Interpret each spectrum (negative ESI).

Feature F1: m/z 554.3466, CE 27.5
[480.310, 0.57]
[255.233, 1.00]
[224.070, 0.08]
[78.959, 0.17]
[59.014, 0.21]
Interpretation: Probably LPC 16:0, C24H50NO7P, as [M+CH3COO]-. (p = 0.76).
Assigned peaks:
  59.014 = C2H3O2-
  78.959 = O3P-
  224.070 = C7H15NO5P-
  255.233 = C16H31O2-
  480.310 = C23H47NO7P- (C3H6O2 lost)

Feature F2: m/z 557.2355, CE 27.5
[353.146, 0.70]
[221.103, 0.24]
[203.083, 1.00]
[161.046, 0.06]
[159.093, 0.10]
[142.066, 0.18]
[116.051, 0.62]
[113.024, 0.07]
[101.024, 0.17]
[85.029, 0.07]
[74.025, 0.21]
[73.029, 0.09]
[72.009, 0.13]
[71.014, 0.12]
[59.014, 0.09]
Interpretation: Low-mass fragments fit 159.093 C10H11N2-, 142.066 C10H8N-, 116.051 C8H6N-, 113.024 C5H5O3-, 101.024 C4H5O3-, 85.029 C4H5O2-, 74.025 C2H4NO2-, 73.029 C3H5O2-, 72.009 C2H2NO2-, 71.014 C3H3O2-, 59.014 C2H3O2-. Tentative formulas, best first: C25H37N2O12- (score 0.40, explains 100%).

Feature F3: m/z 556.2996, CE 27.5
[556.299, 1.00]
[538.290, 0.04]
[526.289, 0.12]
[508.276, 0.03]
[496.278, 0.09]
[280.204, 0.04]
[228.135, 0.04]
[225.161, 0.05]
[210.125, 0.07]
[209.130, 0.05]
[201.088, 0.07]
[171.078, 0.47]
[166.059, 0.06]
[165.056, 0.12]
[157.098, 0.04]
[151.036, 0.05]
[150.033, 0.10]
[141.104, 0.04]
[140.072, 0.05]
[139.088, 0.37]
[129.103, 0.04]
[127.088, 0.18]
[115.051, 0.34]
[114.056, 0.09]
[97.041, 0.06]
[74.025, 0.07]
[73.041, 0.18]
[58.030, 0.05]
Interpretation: Neutral losses: CH2O to 526.289, C2H4O2 to 496.278. Low-mass fragments fit 171.078 C7H11N2O3-, 157.098 C7H13N2O2-, 141.104 C7H13N2O-, 140.072 C7H10NO2-, 139.088 C7H11N2O-, 129.103 C6H13N2O-, 127.088 C6H11N2O-, 115.051 C4H7N2O2-, 114.056 C5H8NO2-, 97.041 C4H5N2O-, 74.025 C2H4NO2-, 73.041 C2H5N2O-, 58.030 C2H4NO-.

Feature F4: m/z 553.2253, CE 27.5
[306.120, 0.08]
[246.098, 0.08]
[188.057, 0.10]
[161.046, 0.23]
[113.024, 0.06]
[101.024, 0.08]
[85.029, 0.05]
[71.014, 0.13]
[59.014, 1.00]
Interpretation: Tentative formulas, best first: C22H37N2O14- (score 0.70, explains 100%). If C22H37N2O14-: main product ions: 306.120 C12H20NO8-, 246.098 C10H16NO6-, 188.057 C7H10NO5-, 161.046 C6H9O5-, 113.024 C5H5O3-, 101.024 C4H5O3-, 85.029 C4H5O2-, 71.014 C3H3O2-, 59.014 C2H3O2-.

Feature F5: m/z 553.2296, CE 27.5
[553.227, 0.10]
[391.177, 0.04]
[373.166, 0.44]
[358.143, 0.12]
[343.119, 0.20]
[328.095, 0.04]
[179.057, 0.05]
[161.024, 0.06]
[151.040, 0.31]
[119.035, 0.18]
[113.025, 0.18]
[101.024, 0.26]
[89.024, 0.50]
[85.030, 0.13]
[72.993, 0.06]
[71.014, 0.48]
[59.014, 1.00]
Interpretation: Neutral losses: C6H12O6 to 373.166. Tentative formulas, best first: C27H37O12- (score 0.83, explains 95%). If C27H37O12-: assigned ions: 391.177 C21H27O7-, 373.166 C21H25O6-, 343.119 C19H19O6-, 179.057 C6H11O6-, 161.024 C9H5O3-, 151.040 C8H7O3-, 119.035 C4H7O4-, 113.025 C5H5O3-, 101.024 C4H5O3-, 89.024 C3H5O3-, 85.030 C4H5O2-, 72.993 C2HO3-, 71.014 C3H3O2-, 59.014 C2H3O2-.

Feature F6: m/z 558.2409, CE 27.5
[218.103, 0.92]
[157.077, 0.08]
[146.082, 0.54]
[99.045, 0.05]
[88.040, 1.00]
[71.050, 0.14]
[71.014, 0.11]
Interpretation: Low-mass fragments fit 157.077 C10H9N2-, 146.082 C6H12NO3-, 88.040 C3H6NO2-, 71.050 C4H7O-, 71.014 C3H3O2-. Tentative formulas, best first: C23H36N5O11- (score 0.12, explains 94%).

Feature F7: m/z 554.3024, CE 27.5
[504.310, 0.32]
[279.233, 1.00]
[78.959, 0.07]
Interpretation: Probably LPC 18:2, C26H50NO7P, as [M+Cl]-. (p = 0.71).
Assigned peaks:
  279.233 = C18H31O2-

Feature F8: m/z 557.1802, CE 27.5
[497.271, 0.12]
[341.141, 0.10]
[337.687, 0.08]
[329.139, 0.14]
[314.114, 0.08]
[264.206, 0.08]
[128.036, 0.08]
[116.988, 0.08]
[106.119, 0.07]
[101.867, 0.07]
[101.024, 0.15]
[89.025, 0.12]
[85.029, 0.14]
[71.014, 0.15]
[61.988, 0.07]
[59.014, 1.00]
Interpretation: Best ion formula, uncertain: C26H34ClO11-. (p = 0.69).
Assigned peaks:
  59.014 = C2H3O2-
  71.014 = C3H3O2-
  85.029 = C4H5O2-
  89.025 = C3H5O3-
  101.024 = C4H5O3-
  329.139 = C19H21O5-

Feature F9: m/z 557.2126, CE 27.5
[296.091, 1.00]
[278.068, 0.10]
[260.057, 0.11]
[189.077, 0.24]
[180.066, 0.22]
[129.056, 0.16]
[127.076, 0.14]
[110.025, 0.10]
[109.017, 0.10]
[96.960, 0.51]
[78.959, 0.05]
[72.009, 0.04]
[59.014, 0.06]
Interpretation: Low-mass fragments fit 129.056 C6H9O3-, 127.076 C7H11O2-, 110.025 C5H4NO2-, 59.014 C2H3O2-.

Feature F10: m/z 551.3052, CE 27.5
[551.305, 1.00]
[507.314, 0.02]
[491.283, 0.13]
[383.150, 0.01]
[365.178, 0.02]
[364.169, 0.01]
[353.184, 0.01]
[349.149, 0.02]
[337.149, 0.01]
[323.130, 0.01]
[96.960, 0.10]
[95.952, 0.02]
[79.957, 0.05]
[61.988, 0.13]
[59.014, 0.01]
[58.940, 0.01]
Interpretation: Neutral losses: CO2 to 507.314, C2H4O2 to 491.283. Low-mass fragments fit 59.014 C2H3O2-.

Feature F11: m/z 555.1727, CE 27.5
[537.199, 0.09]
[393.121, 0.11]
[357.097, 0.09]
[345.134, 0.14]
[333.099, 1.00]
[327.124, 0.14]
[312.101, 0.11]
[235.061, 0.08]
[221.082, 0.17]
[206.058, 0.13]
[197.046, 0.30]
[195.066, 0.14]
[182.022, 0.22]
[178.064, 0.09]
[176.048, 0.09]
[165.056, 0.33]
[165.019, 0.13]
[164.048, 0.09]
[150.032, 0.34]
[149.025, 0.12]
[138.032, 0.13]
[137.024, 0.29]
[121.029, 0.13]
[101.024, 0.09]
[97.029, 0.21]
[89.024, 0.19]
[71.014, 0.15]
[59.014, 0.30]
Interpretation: Best ion formula, uncertain: C25H31O14-. (p = 0.80).
Assigned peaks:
  59.014 = C2H3O2-
  71.014 = C3H3O2-
  89.024 = C3H5O3-
  97.029 = C5H5O2-
  101.024 = C4H5O3-
  121.029 = C7H5O2-
  137.024 = C7H5O3-
  138.032 = C7H6O3-•
  149.025 = C8H5O3-
  150.032 = C8H6O3-•
  165.019 = C8H5O4-
  165.056 = C9H9O3-
  182.022 = C8H6O5-•
  195.066 = C10H11O4-
  197.046 = C9H9O5-
  206.058 = C11H10O4-•
  221.082 = C12H13O4-
  235.061 = C12H11O5-
  327.124 = C19H19O5-
  333.099 = C17H17O7-
  345.134 = C19H21O6-
  357.097 = C19H17O7-

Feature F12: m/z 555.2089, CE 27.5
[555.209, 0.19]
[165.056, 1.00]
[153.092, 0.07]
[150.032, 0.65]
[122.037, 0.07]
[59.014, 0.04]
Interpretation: Best ion formula, uncertain: C26H35O13-. (p = 0.64).
Assigned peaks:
  59.014 = C2H3O2-
  150.032 = C8H6O3-•
  153.092 = C9H13O2-
  165.056 = C9H9O3-
  555.209 = precursor

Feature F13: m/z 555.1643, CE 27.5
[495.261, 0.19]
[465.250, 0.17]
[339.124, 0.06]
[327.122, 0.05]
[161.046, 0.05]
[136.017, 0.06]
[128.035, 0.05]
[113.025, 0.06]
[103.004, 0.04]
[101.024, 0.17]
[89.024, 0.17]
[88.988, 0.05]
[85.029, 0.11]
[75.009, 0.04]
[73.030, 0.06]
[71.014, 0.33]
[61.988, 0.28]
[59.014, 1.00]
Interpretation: Best ion formula, uncertain: C26H32ClO11-. (p = 0.87).
Assigned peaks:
  59.014 = C2H3O2-
  71.014 = C3H3O2-
  73.030 = C3H5O2-
  75.009 = C2H3O3-
  85.029 = C4H5O2-
  88.988 = C2HO4-
  89.024 = C3H5O3-
  101.024 = C4H5O3-
  103.004 = C3H3O4-
  113.025 = C5H5O3-
  161.046 = C6H9O5-
  339.124 = C20H19O5-

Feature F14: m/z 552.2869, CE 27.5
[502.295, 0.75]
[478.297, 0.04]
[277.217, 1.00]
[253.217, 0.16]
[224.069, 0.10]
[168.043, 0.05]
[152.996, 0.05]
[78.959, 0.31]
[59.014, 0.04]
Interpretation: Tentatively the lipid LPC 18:3 (C26H48NO7P, [M+Cl]-). (p = 0.59).
Assigned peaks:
  59.014 = C2H3O2-
  253.217 = C16H29O2-
  277.217 = C18H29O2-

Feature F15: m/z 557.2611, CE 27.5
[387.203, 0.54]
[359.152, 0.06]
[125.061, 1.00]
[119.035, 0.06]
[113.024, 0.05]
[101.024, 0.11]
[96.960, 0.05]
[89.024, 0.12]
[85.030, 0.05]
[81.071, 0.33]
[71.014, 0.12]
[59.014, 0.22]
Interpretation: Low-mass fragments fit 125.061 C7H9O2-, 119.035 C4H7O4-, 101.024 C4H5O3-, 89.024 C3H5O3-, 81.071 C6H9-, 71.014 C3H3O2-, 59.014 C2H3O2-. Tentative formulas, best first: C28H37N4O8- (score 0.27, explains 92%).

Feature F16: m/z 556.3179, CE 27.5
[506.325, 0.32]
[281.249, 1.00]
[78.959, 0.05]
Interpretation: Tentatively the lipid LPC 18:1 (C26H52NO7P, [M+Cl]-). (p = 0.57).
Assigned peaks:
  281.249 = C18H33O2-

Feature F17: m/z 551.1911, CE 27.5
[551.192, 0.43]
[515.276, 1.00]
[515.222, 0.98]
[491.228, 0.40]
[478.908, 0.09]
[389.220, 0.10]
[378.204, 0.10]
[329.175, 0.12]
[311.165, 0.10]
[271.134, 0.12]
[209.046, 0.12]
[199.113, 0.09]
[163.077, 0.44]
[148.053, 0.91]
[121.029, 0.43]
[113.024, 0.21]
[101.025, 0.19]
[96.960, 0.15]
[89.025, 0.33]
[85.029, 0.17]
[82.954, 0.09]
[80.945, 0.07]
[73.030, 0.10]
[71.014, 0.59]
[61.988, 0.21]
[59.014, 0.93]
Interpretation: Low-mass fragments fit 113.024 C5H5O3-, 101.025 C4H5O3-, 89.025 C3H5O3-, 85.029 C4H5O2-, 73.030 C3H5O2-, 71.014 C3H3O2-, 59.014 C2H3O2-.

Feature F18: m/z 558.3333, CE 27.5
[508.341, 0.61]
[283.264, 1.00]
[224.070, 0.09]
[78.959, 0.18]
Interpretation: Probably LPC 18:0, C26H54NO7P, as [M+Cl]-. (p = 0.86).
Assigned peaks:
  283.264 = C18H35O2-

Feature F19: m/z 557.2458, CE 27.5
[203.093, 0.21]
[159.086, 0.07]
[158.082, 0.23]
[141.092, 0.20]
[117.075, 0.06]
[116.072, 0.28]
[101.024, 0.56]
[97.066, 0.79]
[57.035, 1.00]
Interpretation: Low-mass fragments fit 158.082 C7H12NO3-, 141.092 C8H13O2-, 116.072 C5H10NO2-, 101.024 C4H5O3-, 97.066 C6H9O-, 57.035 C3H5O-. Tentative formulas, best first: C24H37N4O11- (score 0.40, explains 90%).

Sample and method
Species named by the depositors: Manihot esculenta
Mass spectrometer: Q Exactive
Project: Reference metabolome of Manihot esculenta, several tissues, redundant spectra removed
